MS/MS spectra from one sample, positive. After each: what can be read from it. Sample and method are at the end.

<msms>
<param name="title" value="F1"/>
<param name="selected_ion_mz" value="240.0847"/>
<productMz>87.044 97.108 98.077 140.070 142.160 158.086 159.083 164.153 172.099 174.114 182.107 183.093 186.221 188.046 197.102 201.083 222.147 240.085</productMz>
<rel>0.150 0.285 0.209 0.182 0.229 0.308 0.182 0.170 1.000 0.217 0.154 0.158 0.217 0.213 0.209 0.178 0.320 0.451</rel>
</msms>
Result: By mass alone: 87.044 C4H7O2+. Eluted at 9.8 min.

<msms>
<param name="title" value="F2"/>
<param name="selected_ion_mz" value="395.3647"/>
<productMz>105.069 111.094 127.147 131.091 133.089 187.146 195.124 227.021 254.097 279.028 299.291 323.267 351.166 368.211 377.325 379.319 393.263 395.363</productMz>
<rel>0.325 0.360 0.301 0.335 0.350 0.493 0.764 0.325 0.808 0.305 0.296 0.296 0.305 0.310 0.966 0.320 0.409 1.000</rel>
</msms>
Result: By mass alone: 127.147 C9H19+, 105.069 C8H9+. Eluted at 9.5 min.

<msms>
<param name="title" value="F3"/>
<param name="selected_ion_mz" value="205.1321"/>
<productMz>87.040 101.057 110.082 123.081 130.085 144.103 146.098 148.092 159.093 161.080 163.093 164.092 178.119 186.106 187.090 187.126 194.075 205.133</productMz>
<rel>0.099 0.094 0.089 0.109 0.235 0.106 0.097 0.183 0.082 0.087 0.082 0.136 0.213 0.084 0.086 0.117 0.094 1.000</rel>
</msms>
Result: By mass alone: 123.081 C8H11O+. Eluted at 9.8 min.

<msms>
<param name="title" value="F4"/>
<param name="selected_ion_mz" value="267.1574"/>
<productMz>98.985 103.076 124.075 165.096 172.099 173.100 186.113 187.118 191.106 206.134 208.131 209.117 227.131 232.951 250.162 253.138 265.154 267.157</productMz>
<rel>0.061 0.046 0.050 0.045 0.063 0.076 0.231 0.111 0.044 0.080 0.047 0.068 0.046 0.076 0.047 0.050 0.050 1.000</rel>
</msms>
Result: No confident match or formula. Eluted at 10.0 min.

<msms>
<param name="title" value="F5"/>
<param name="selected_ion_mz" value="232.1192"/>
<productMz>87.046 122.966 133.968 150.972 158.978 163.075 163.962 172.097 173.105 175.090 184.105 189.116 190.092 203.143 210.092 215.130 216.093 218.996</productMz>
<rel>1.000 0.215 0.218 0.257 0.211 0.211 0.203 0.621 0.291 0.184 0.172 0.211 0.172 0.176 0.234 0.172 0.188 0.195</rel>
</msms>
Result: Tentative composition C10H18NO5+. This scan alone may not settle the call. Some main peaks are unassigned, so the spectrum may be mixed. Eluted at 10.0 min.

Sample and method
Listed for the study as a whole: Homo sapiens, environmental samples
Acquired on: maXis
Study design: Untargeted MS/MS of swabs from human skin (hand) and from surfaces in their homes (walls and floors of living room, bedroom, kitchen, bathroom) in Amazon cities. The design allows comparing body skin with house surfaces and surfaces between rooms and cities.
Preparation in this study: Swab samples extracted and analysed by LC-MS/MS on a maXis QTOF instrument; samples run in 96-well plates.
Material: house wall surface
Data set: Amazon skin and environmental samples
